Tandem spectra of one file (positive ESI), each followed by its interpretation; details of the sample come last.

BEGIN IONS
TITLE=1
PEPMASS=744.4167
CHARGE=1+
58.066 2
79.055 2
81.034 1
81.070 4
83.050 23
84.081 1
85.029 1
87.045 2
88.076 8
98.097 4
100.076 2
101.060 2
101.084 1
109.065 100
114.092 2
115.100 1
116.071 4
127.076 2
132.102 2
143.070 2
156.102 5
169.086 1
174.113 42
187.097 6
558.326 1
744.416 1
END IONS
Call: Peaks explained: 174.113 C8H16NO3+, 109.065 C7H9O+, 83.050 C5H7O+. [M+H]+ of C37H61NO14; best candidate, uncertain: Leucomycin A9, COC1C(O)CC(=O)OC(C)CC=CC=CC(O)C(C)CC(CC=O)C1OC1OC(C)C(OC2CC(C)(O)C(OC(C)=O)C(C)O2)C(N(C)C)C1O. Likely class: Organooxygen compounds. It comes off at 303 s.
Chance of each structure for C37H61NO14 [M+H]+: Leucomycin A9, COC1C(O)CC(=O)OC(C)CC=CC=CC(O)C(C)CC(CC=O)C1OC1OC(C)C(OC2CC(C)(O)C(OC(C)=O)C(C)O2)C(N(C)C)C1O, p=0.69 | COC1C(OC(C)=O)CC(=O)OC(C)CC=CC=CC(O)C(C)CC(CC=O)C1OC1OC(C)C(OC2CC(C)(O)C(O)C(C)O2)C(N(C)C)C1O, p=0.04 | something else, p=0.27

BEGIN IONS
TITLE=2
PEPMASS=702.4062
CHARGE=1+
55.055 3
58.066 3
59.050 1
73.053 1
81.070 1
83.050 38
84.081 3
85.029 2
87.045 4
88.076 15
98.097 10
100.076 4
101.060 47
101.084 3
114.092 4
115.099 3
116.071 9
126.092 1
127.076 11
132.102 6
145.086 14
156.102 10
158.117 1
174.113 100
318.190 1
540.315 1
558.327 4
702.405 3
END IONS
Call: Assigned ions: 174.113 C8H16NO3+, 145.086 C7H13O3+, 127.076 C7H11O2+, 101.060 C5H9O2+, 88.076 C4H10NO+, 83.050 C5H7O+. [M+H]+ of C35H59NO13, probably Turimycin, COC1C(O)CC(=O)OC(C)CC=CC=CC(O)C(C)CC(CC=O)C1OC1OC(C)C(OC2CC(C)(O)C(O)C(C)O2)C(N(C)C)C1O. Likely class: Organooxygen compounds. It comes off at 269 s.
Chance of each structure for C35H59NO13 [M+H]+: Turimycin, COC1C(O)CC(=O)OC(C)CC=CC=CC(O)C(C)CC(CC=O)C1OC1OC(C)C(OC2CC(C)(O)C(O)C(C)O2)C(N(C)C)C1O, p=0.78 | something else, p=0.22

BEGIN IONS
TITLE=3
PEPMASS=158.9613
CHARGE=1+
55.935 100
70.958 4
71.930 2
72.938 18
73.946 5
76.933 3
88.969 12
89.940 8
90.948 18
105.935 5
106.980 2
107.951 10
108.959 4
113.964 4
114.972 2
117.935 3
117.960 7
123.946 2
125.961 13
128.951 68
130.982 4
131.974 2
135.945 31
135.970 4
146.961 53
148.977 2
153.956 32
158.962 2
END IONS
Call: Likely inorganic or metal-containing ion. It comes off at 279 s.

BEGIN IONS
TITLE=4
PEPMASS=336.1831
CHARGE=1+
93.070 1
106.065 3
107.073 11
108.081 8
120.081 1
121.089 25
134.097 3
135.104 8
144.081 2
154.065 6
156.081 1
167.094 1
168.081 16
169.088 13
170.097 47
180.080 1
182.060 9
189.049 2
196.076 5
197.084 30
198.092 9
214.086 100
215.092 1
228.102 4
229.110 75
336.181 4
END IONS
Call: By mass alone: 170.097 C12H12N+, 108.081 C7H10N+. It comes off at 292 s.

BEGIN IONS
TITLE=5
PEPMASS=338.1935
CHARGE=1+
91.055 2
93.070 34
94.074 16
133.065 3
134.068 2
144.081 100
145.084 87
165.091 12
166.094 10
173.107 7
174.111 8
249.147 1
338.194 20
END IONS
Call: Composition C21H25N2O2+; not identified further. Likely class: Ibogan-type alkaloids. The selected precursor is its M+1 isotope peak. It comes off at 273 s.

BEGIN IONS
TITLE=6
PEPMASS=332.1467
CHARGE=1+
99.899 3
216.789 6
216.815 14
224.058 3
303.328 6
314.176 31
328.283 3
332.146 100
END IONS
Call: Composition C16H23NNaO5+; not identified further. This ion alone may not settle the call. It comes off at 294 s.

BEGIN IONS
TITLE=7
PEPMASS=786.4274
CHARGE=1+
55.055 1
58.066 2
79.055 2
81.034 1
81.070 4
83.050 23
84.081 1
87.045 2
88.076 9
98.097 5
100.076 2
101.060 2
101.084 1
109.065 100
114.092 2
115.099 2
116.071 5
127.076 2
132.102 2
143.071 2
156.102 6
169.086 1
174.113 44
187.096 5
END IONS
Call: Ion C39H64NO15+, likely [M+H]+ of C39H63NO15; structure open. Likely class: Carboxylic acids and derivatives. It comes off at 322 s.
Chance of each structure for C39H63NO15 [M+H]+: Leucomycin A8, COC1C(OC(C)=O)CC(=O)OC(C)CC=CC=CC(O)C(C)CC(CC=O)C1OC1OC(C)C(OC2CC(C)(O)C(OC(C)=O)C(C)O2)C(N(C)C)C1O, p=0.30 | COC1C(O)CC(=O)OC(C)CC=CC=CC(OC(C)=O)C(C)CC(CC=O)C1OC1OC(C)C(OC2CC(C)(O)C(OC(C)=O)C(C)O2)C(N(C)C)C1O, p=0.06 | something else, p=0.64

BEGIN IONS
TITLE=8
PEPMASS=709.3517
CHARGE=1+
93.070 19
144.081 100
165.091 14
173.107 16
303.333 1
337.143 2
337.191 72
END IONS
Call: By mass alone: 173.107 C11H13N2+, 144.081 C10H10N+, 93.070 C7H9+. It comes off at 274 s.

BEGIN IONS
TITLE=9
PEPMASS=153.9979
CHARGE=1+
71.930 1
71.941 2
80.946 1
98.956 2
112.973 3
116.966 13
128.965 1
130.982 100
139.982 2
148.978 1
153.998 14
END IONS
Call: Likely inorganic or metal-containing ion. It comes off at 335 s.

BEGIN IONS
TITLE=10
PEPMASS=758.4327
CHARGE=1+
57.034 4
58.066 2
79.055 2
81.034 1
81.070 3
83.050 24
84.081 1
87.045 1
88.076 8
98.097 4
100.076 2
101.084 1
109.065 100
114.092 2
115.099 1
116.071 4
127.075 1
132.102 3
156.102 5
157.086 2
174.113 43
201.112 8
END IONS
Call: Main product ions: 174.113 C8H16NO3+, 109.065 C7H9O+, 83.050 C5H7O+. [M+H]+ of C38H63NO14; best candidate, uncertain: Leucomycin A7, CCC(=O)OC1C(C)OC(OC2C(C)OC(OC3C(CC=O)CC(C)C(O)C=CC=CCC(C)OC(=O)CC(O)C3OC)C(O)C2N(C)C)CC1(C)O. It comes off at 326 s.
Chance of each structure for C38H63NO14 [M+H]+: Leucomycin A7, CCC(=O)OC1C(C)OC(OC2C(C)OC(OC3C(CC=O)CC(C)C(O)C=CC=CCC(C)OC(=O)CC(O)C3OC)C(O)C2N(C)C)CC1(C)O, p=0.69 | something else, p=0.31

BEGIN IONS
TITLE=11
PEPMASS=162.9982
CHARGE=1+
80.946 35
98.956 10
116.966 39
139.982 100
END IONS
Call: Likely inorganic or metal-containing ion. It comes off at 301 s.

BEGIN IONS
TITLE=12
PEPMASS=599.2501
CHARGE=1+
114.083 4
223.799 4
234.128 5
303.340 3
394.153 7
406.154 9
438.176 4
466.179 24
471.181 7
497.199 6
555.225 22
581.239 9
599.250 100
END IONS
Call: Mass differences fit H2O to 581.239. Formula candidates: C33H35N4O7+ 0.33. It comes off at 276 s.

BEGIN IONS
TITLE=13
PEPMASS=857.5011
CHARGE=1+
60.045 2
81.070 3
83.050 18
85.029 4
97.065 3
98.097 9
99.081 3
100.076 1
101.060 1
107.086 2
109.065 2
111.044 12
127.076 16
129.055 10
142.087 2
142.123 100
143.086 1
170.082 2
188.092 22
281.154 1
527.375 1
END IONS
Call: Fragments: 188.092 C8H14NO4+, 142.123 C8H16NO+, 127.076 C7H11O2+, 83.050 C5H7O+. Best ion formula, uncertain: C43H73N2O15+. Likely class: Organooxygen compounds. It comes off at 282 s.

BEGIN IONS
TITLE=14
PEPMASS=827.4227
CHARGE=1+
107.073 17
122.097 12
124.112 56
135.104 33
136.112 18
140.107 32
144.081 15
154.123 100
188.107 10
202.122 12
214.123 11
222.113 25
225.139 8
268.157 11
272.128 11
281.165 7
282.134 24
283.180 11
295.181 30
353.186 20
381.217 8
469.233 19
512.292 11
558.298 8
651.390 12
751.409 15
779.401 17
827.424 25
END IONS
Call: Mass differences fit C6H8O6 to 651.390. Main product ions: 154.123 C9H16NO+, 140.107 C8H14NO+, 124.112 C8H14N+. Ion C46H59N4O10+, likely [M+H]+ of C46H58N4O10; structure open. It comes off at 312 s.
Chance of each structure for C46H58N4O10 [M+H]+: CCC1(O)CC2CN(CCc3c([nH]c4ccccc34)C(C(=O)OC)(c3cc4c(cc3OC)N(C)C3C(O)(C(=O)OC)C(OC(C)=O)C5(CC)C=CC[N+]6([O-])CCC43C56)C2)C1, p=0.10 | CCC1(O)CC2CC(C(=O)OC)(c3cc4c(cc3OC)N(C)C3C(O)(C(=O)OC)C(OC(C)=O)C5(CC)C=CCN6CCC43C65)c3[nH]c4ccccc4c3CC[N+]([O-])(C2)C1, p=0.07 | CCC1(O)CC2CN(CCc3c([nH]c4ccccc34)C(C(=O)OC)(c3cc4c(cc3OC)N(C)C3C(O)(C(=O)OC)C(OC(=O)CO)C5(CC)C=CCN6CCC43C65)C2)C1, p=0.07 | something else, p=0.76

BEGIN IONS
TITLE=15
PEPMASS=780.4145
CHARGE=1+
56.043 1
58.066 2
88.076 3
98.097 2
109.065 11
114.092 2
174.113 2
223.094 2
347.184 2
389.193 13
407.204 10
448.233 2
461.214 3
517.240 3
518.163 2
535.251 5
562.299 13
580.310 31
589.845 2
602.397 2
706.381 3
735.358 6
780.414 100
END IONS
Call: Mass differences fit C2H7N to 735.358. Peaks explained: 580.310 C28H47NNaO10+, 562.299 C28H45NNaO9+, 389.193 C20H30NaO6+. [M+Na]+ of C38H63NO14, probably Leucomycin A7, CCC(=O)OC1C(C)OC(OC2C(C)OC(OC3C(CC=O)CC(C)C(O)C=CC=CCC(C)OC(=O)CC(O)C3OC)C(O)C2N(C)C)CC1(C)O. It comes off at 328 s.
Chance of each structure for C38H63NO14 [M+Na]+: Leucomycin A7, CCC(=O)OC1C(C)OC(OC2C(C)OC(OC3C(CC=O)CC(C)C(O)C=CC=CCC(C)OC(=O)CC(O)C3OC)C(O)C2N(C)C)CC1(C)O, p=0.71 | something else, p=0.29

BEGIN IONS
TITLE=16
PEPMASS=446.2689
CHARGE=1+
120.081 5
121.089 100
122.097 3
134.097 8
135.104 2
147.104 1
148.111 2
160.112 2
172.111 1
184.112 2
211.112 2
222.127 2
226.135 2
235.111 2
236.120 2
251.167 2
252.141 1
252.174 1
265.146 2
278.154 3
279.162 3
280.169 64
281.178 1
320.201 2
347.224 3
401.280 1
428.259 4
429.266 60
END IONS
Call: Fragments: 280.169 C19H22NO+, 134.097 C9H12N+. [M+H]+ of C29H35NO3; a weak lead is CN(C)c1ccc(C2CC3(C)C(CCC3(O)C#CCO)C3CCC4=CC(=O)CCC4=C23)cc1 or something close to it. It comes off at 318 s.
Chance of each structure for C29H35NO3 [M+H]+: CN(C)c1ccc(C2CC3(C)C(CCC3(O)C#CCO)C3CCC4=CC(=O)CCC4=C23)cc1, p=0.16 | CC#CC1(O)CCC2C3CCC4=CC(=O)CCC4=C3C(c3ccc([N+](C)(C)[O-])cc3)CC21C, p=0.13 | CC#CC1(O)CCC2C3CCC4=CC(=O)CCC4=C3C(c3ccc(N(C)C)cc3)OCC21C, p=0.05 | CC#CC1(O)OCCC2C3CCC4=CC(=O)CCC4=C3C(c3ccc(N(C)C)cc3)CC21C, p=0.03 | CN(C)c1ccc(C2CC3(C)C(CCC34CCC(=O)O4)C3CCC4=CC(=O)CCC4=C23)cc1, p=0.03 | something else, p=0.60

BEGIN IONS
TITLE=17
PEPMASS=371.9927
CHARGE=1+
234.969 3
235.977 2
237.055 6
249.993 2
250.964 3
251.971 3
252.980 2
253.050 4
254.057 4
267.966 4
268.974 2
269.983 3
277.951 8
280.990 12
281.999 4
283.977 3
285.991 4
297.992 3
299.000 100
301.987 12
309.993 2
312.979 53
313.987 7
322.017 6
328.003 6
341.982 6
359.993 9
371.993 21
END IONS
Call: Likely metal adduct ion. It comes off at 337 s.

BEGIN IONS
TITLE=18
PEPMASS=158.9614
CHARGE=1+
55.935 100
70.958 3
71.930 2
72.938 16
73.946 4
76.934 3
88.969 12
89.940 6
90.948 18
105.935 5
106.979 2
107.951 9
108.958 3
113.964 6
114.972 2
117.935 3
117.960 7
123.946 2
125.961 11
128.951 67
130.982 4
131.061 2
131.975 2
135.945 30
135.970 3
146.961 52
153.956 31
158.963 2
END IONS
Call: Likely inorganic or metal-containing ion. It comes off at 303 s.

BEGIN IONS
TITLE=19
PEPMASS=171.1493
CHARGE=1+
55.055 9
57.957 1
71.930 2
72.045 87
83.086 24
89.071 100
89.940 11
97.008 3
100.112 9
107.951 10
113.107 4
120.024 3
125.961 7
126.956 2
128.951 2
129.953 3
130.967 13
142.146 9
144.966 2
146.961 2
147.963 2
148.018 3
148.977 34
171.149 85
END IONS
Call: Peaks explained: 89.071 C3H9N2O+, 83.086 C6H11+, 72.045 C3H6NO+, 55.055 C4H7+. Ion C9H19N2O+, likely [M+H]+ of C9H18N2O; structure open. It comes off at 285 s.
Chance of each structure for C9H18N2O [M+H]+: 3-Cyclohexyl-1,1-dimethylurea, CN(C)C(=O)NC1CCCCC1, p=0.49 | something else, p=0.51

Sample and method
Instrument: Q Exactive HF
Preparation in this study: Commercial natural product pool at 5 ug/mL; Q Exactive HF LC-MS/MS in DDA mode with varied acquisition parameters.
This injection: material: commercial natural products pool; method: DDA, dynamic exclusion off; dose: 5 ug/mL
Study: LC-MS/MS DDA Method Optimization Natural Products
